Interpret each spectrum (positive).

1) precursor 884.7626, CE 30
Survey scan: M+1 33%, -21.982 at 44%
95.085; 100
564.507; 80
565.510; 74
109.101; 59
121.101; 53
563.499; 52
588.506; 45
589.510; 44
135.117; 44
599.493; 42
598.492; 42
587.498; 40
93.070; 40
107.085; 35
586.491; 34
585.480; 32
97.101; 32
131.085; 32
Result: Small ions: 135.117 C10H15+, 131.085 C10H11+, 121.101 C9H13+, 109.101 C8H13+, 107.085 C8H11+, 97.101 C7H13+, 95.085 C7H11+, 93.070 C7H9+. Retention 20.5 min.

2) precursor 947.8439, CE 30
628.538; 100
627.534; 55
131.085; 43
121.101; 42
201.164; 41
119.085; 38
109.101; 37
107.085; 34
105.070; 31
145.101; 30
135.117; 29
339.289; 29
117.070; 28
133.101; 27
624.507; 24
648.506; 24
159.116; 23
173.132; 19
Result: Small ions: 173.132 C13H17+, 159.116 C12H15+, 145.101 C11H13+, 135.117 C10H15+, 133.101 C10H13+, 131.085 C10H11+, 121.101 C9H13+, 119.085 C9H11+, 117.070 C9H9+, 109.101 C8H13+, 107.085 C8H11+, 105.070 C8H9+. The spectrum may be mixed. Retention 20.5 min.

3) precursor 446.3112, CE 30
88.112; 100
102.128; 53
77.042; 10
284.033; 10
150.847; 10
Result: Small ions: 102.128 C6H16N+, 88.112 C5H14N+. Tentative formulas, best first: C23H44NO7+ (score 0.35, explains 64%). Retention 20.5 min.

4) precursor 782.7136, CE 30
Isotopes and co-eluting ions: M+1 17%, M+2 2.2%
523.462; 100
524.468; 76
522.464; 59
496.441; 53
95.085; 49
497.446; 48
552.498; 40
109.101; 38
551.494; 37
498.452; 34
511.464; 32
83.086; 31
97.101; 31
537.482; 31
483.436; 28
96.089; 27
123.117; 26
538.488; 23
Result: Small ions: 123.117 C9H15+, 109.101 C8H13+, 97.101 C7H13+, 95.085 C7H11+, 83.086 C6H11+. Retention 20.5 min.

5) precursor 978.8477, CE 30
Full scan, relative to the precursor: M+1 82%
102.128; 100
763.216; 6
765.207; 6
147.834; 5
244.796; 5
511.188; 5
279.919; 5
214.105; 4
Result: Ion formula probably C63H112NO6+. (p = 0.73). Retention 20.5 min.
Peaks: 102.128 C6H16N+

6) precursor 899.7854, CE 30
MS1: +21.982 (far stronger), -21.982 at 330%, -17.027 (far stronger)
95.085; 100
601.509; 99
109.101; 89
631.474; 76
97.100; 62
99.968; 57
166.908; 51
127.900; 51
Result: Ion formula probably C57H104NO6+. The selected precursor is its M+1 isotope peak. Retention 20.5 min.

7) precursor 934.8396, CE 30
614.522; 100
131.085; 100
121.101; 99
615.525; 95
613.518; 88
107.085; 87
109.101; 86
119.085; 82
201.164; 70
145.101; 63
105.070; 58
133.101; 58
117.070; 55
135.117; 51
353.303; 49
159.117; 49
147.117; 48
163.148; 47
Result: Small ions: 163.148 C12H19+, 159.117 C12H15+, 135.117 C10H15+, 133.101 C10H13+, 131.085 C10H11+, 121.101 C9H13+, 119.085 C9H11+, 117.070 C9H9+, 109.101 C8H13+, 107.085 C8H11+, 105.070 C8H9+. The spectrum may be mixed. Retention 20.5 min.

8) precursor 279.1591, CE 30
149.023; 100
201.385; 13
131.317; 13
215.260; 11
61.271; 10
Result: Tentatively Dibutyl phthalate, CCCCOC(=O)c1ccccc1C(=O)OCCCC or a related isomer (C16H22O4, [M+H]+). Class: Benzene and substituted derivatives. A better scan would help confirm this. (p = 0.60). Retention 20.5 min.
Possible structures for C16H22O4 [M+H]+ (probability): Dibutyl phthalate, CCCCOC(=O)c1ccccc1C(=O)OCCCC: 39%; Diisobutyl phthalate, CC(C)COC(=O)c1ccccc1C(=O)OCC(C)C: 8%; Octyl hydrogen phthalate, CCCCCCCCOC(=O)c1ccccc1C(=O)O: 7%; none of these: 46%
Peaks: 149.023 C8H5O3+

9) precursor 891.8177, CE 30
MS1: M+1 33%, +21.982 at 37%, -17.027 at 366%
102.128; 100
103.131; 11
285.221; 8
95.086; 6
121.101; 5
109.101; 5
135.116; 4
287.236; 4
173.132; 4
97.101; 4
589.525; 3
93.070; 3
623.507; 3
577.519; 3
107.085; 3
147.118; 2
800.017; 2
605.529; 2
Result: Ion formula probably C56H108NO6+. The selected precursor is its M+1 isotope peak. (p = 0.69). Retention 20.5 min.

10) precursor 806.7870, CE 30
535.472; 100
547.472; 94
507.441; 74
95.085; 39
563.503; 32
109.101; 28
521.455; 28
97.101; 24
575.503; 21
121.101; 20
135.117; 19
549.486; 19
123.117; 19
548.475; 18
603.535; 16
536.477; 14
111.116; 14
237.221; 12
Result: Small ions: 135.117 C10H15+, 123.117 C9H15+, 121.101 C9H13+, 111.116 C8H15+, 109.101 C8H13+, 97.101 C7H13+, 95.085 C7H11+. The spectrum may be mixed. Retention 20.5 min.

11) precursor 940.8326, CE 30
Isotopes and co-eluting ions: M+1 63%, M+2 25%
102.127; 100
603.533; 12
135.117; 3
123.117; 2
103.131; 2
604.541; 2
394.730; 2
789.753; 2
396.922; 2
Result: Ion formula probably C60H110NO6+. (p = 0.72). Retention 20.5 min.
Peaks: 603.533 C39H71O4+

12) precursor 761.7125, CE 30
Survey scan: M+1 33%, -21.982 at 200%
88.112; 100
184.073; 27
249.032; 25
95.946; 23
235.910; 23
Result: Ion formula probably C48H93N2O4+. This ion alone may not settle the call. (p = 0.85). Retention 20.5 min.
Peaks: 88.112 C5H14N+; 184.073 C9H12O4+•

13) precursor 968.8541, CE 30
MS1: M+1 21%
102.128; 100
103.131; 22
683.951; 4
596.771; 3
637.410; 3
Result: Ion formula probably C62H112NO6+. The selected precursor is its M+2 isotope peak. (p = 0.56). Retention 20.5 min.

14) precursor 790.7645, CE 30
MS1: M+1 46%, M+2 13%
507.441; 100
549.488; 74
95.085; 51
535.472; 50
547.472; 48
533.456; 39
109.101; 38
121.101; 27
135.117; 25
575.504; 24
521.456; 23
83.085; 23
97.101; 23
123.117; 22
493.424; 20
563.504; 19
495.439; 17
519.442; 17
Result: Small ions: 135.117 C10H15+, 123.117 C9H15+, 121.101 C9H13+, 109.101 C8H13+, 97.101 C7H13+, 95.085 C7H11+, 83.085 C6H11+. Retention 20.5 min.

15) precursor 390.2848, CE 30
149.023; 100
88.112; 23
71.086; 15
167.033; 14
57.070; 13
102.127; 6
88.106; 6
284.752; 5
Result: Ion formula probably C20H40NO6+. This ion alone may not settle the call. (p = 0.74). Retention 20.5 min.
Peaks: 57.070 C4H9+; 71.086 C5H11+; 88.112 C5H14N+; 102.127 C6H16N+; 149.023 C8H5O3+; 167.033 C8H7O4+

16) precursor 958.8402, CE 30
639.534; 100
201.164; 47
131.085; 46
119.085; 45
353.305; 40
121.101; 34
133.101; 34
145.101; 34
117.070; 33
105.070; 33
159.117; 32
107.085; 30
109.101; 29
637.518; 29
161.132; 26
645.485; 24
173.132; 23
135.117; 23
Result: Ion formula probably C60H112NO7+. This ion alone may not settle the call. (p = 0.62) The spectrum may be mixed. Retention 20.5 min.
Peaks: 105.070 C8H9+; 107.085 C8H11+; 109.101 C8H13+; 117.070 C9H9+; 119.085 C9H11+; 121.101 C9H13+; 131.085 C10H11+; 133.101 C10H13+; 135.117 C10H15+; 145.101 C11H13+; 159.117 C12H15+; 161.132 C12H17+; 173.132 C13H17+; 201.164 C15H21+; 353.305 C22H41O3+

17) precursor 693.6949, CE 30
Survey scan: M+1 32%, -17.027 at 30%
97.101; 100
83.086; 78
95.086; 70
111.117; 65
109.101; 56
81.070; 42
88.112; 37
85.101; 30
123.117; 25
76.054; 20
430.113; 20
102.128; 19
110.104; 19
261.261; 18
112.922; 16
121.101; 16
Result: Ion formula probably C45H90NO3+. The selected precursor is its M+1 isotope peak. (p = 0.81). Retention 20.5 min.

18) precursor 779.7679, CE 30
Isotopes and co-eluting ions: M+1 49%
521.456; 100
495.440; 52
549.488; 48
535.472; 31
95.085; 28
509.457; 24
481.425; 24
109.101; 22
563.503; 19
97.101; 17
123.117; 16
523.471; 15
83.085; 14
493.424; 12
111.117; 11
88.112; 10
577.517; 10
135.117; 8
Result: Ion formula probably C50H100NO4+. The selected precursor is its M+1 isotope peak. (p = 0.74). Retention 20.5 min.

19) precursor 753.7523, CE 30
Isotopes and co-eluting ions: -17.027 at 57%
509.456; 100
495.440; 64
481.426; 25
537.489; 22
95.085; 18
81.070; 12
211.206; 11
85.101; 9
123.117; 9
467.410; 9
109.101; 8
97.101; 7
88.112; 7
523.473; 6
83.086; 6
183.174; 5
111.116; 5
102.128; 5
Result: Ion formula probably C48H98NO4+. The selected precursor is its M+1 isotope peak. Retention 20.5 min.

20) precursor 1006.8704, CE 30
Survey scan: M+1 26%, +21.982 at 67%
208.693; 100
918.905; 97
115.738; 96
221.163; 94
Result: Ion formula probably C65H114NO6+. The selected precursor is its M+2 isotope peak. Retention 20.5 min.

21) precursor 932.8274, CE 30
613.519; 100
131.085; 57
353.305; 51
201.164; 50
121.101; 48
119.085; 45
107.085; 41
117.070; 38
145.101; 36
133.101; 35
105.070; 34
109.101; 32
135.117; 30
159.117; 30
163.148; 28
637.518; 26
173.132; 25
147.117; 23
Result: Small ions: 173.132 C13H17+, 163.148 C12H19+, 159.117 C12H15+, 147.117 C11H15+, 145.101 C11H13+, 135.117 C10H15+, 133.101 C10H13+, 131.085 C10H11+, 121.101 C9H13+, 119.085 C9H11+, 117.070 C9H9+, 109.101 C8H13+, 107.085 C8H11+, 105.070 C8H9+. The spectrum may be mixed. Retention 20.5 min.

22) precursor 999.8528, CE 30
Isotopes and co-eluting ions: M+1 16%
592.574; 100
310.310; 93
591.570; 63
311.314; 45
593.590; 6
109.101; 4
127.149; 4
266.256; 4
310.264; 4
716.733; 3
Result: Ion formula probably C59H117NO8P+. The selected precursor is its M+1 isotope peak. (p = 0.84). Retention 20.5 min.

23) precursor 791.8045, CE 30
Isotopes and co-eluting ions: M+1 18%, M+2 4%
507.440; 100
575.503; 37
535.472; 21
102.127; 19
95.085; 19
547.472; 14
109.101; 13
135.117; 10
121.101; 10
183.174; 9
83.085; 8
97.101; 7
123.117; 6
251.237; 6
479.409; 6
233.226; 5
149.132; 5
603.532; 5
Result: Small ions: 149.132 C11H17+, 135.117 C10H15+, 123.117 C9H15+, 121.101 C9H13+, 109.101 C8H13+, 102.127 C6H16N+, 97.101 C7H13+, 95.085 C7H11+, 83.085 C6H11+. Retention 20.5 min.

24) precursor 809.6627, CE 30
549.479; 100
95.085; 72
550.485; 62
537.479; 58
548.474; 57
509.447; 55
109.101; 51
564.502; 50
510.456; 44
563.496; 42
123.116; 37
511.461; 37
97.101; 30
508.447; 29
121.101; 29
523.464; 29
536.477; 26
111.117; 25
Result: Ion formula C50H90NaO6+; adduct and structure open. A better scan would help confirm this. The spectrum may be mixed. Retention 20.5 min.

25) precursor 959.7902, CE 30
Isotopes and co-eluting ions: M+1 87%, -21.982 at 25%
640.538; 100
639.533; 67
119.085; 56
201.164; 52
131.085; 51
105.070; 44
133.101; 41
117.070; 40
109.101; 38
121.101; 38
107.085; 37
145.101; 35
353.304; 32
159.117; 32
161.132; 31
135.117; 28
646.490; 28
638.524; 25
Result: Ion formula C62H104NO6+; adduct and structure open. The selected precursor is its M+1 isotope peak. (p = 0.97). Retention 20.5 min.

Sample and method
Organism: Caenorhabditis elegans
MS platform: Thermo Orbitrap ID-X Tribrid
Study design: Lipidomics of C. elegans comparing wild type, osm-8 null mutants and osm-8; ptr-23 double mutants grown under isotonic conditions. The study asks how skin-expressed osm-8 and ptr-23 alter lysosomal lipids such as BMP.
Time: day 1 adult
Method: positive mode lipidomics, C18
Medium: NGM plates with OP50, 51 mM NaCl
Genotype: wild type
Material: whole worms (day 1 adults)
Dataset: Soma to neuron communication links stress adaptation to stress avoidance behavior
